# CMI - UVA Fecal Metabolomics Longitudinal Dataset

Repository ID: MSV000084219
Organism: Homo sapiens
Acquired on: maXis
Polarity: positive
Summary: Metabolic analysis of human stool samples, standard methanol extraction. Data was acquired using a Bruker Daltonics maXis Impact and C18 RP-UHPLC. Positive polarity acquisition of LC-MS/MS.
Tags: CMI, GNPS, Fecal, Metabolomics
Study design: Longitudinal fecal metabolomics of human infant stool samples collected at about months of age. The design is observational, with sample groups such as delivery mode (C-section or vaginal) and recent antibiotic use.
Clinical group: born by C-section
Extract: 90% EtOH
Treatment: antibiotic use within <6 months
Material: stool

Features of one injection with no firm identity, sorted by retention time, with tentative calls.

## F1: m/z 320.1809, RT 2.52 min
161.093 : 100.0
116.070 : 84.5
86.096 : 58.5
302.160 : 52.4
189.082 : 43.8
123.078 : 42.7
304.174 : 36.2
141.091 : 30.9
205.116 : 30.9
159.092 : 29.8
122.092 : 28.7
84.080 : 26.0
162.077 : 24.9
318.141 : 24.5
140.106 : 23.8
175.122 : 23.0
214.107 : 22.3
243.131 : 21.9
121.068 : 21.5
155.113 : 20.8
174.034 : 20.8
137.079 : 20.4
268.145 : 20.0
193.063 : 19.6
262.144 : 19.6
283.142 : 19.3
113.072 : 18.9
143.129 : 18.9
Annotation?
Fragments with one fitting formula: 159.092 C10H11N2+, 143.129 C6H15N4+, 141.091 C8H13O2+, 140.106 C8H14NO+, 116.070 C5H10NO2+, 86.096 C5H12N+. Often a marker: 159.092 (tryptophan immonium), 86.096 (leucine or isoleucine immonium); isomers are possible.

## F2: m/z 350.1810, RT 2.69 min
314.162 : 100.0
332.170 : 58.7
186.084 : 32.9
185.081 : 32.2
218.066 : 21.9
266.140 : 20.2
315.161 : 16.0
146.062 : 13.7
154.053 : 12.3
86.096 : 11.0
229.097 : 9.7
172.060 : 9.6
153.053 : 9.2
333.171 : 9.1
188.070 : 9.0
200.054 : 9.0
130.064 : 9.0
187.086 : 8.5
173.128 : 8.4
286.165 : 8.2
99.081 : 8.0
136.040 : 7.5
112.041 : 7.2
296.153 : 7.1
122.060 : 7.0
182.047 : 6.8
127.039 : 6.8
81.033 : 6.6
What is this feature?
Best ion formula, uncertain: C15H28NO8+.

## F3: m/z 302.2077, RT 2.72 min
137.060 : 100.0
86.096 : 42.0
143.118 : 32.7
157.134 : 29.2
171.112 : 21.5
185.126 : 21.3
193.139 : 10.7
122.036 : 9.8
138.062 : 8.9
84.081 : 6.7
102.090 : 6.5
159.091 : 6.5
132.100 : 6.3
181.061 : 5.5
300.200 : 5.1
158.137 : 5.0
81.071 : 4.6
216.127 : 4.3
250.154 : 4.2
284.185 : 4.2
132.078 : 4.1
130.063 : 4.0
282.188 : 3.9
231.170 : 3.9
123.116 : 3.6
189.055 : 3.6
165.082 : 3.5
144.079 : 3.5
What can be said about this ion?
Best ion formula, uncertain: C14H28N3O4+.
Peak formulas, by exact mass: 84.081 C5H10N+ | 86.096 C5H12N+ | 137.060 C8H9O2+ | 143.118 C7H15N2O+ | 159.091 C10H11N2+ | 171.112 C8H15N2O2+ | 250.154 C13H20N3O2+ (CH8O2 lost)
Structure candidates for C14H27N3O4 [M+H]+, most likely first: 6% Ala-Leu-Val, CC(C)CC(NC(=O)C(C)N)C(=O)NC(C(=O)O)C(C)C | 6% Gly-Leu-Ile, CCC(C)C(NC(=O)C(CC(C)C)NC(=O)CN)C(=O)O | 6% Gly-Ile-Leu, CCC(C)C(NC(=O)CN)C(=O)NC(CC(C)C)C(=O)O | 5% CC(C)CC(N)C(=O)NCC(=O)NC(CC(C)C)C(=O)O | 4% Gly-Ile-Ile, CCC(C)C(NC(=O)C(NC(=O)CN)C(C)CC)C(=O)O | 73% not listed

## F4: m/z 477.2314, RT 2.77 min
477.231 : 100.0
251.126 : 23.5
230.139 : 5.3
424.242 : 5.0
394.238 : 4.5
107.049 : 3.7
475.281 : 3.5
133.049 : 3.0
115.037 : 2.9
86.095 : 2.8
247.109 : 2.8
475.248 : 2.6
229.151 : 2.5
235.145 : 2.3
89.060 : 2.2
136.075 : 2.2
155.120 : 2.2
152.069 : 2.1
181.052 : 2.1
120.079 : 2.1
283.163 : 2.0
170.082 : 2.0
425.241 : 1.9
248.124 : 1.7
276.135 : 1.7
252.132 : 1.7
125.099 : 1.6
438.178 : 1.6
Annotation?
Fragments with one fitting formula: 136.075 C8H10NO+, 107.049 C7H7O+, 89.060 C4H9O2+.

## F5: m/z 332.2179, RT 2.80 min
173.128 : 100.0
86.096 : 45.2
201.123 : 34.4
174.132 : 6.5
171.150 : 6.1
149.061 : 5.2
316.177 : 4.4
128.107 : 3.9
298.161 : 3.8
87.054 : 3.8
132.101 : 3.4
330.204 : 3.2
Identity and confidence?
Tentatively Ser-Ile-Leu, CCC(C)C(NC(=O)C(N)CO)C(=O)NC(CC(C)C)C(=O)O or a related isomer (C15H29N3O5, [M+H]+). Likely class: Carboxylic acids and derivatives.
Peak formulas, by exact mass: 86.096 C5H12N+ | 173.128 C8H17N2O2+ | 201.123 C9H17N2O3+
Structure candidates for C15H29N3O5 [M+H]+, most likely first: 16% Ser-Ile-Ile, CCC(C)C(NC(=O)C(NC(=O)C(N)CO)C(C)CC)C(=O)O | 10% Ser-Ile-Leu, CCC(C)C(NC(=O)C(N)CO)C(=O)NC(CC(C)C)C(=O)O | 4% Ser-Leu-Leu, CC(C)CC(NC(=O)C(CC(C)C)NC(=O)C(N)CO)C(=O)O | 4% Ser-Leu-Ile, CCC(C)C(NC(=O)C(CC(C)C)NC(=O)C(N)CO)C(=O)O | 66% not listed

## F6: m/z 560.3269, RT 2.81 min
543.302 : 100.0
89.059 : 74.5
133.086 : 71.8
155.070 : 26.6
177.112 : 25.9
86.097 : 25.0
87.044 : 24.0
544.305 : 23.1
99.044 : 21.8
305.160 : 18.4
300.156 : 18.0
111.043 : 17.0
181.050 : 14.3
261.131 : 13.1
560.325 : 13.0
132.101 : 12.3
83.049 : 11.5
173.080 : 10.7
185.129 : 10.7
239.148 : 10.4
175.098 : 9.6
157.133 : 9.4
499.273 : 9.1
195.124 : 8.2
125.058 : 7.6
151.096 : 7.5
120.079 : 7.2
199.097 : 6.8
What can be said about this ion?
Ion formula C24H50NO13+; adduct and structure open.
Peak formulas, by exact mass: 83.049 C5H7O+ | 87.044 C4H7O2+ | 89.059 C4H9O2+ | 99.044 C5H7O2+ | 111.043 C6H7O2+ | 133.086 C6H13O3+ | 151.096 C6H15O4+ | 155.070 C8H11O3+ | 173.080 C8H13O4+ | 177.112 C8H17O4+ | 181.050 C9H9O4+ | 199.097 C10H15O4+ | 239.148 C10H23O6+ | 300.156 C15H24O6+• | 305.160 C14H25O7+ | 499.273 C22H43O12+ (C2H7NO lost) | 560.325 precursor

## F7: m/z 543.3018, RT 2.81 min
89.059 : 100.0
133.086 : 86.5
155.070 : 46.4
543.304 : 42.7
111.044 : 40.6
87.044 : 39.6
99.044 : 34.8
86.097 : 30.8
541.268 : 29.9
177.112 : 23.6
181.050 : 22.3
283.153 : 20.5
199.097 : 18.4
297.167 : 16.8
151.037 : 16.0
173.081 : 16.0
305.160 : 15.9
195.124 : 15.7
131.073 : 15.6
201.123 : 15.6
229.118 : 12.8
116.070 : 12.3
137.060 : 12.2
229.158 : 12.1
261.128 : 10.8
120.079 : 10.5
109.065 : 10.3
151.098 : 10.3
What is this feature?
Fragments with one fitting formula: 173.081 C8H13O4+, 155.070 C8H11O3+, 151.098 C7H11N4+, 137.060 C8H9O2+, 133.086 C6H13O3+, 116.070 C5H10NO2+, 111.044 C6H7O2+, 109.065 C7H9O+, 99.044 C5H7O2+, 89.059 C4H9O2+, 87.044 C4H7O2+. Often a marker: 133.086 (polyethylene glycol unit), 89.059 (polyethylene glycol unit); isomers are possible.

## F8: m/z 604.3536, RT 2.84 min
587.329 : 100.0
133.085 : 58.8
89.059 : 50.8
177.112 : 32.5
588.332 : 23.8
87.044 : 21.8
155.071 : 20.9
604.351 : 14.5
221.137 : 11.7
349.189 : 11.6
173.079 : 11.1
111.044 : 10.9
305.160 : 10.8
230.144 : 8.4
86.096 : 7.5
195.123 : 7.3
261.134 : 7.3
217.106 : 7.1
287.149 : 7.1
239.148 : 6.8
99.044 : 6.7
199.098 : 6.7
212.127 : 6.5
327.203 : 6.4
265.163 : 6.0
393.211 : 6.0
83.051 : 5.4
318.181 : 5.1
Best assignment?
Likely formula C26H50O14 ([M+NH4]+, ion C26H54NO14+).
Peak formulas, by exact mass: 87.044 C4H7O2+ | 89.059 C4H9O2+ | 99.044 C5H7O2+ | 111.044 C6H7O2+ | 133.085 C6H13O3+ | 155.071 C8H11O3+ | 177.112 C8H17O4+ | 195.123 C8H19O5+ | 217.106 C10H17O5+ | 221.137 C10H21O5+ | 239.148 C10H23O6+ | 261.134 C12H21O6+ | 265.163 C12H25O6+ | 287.149 C14H23O6+ | 604.351 precursor
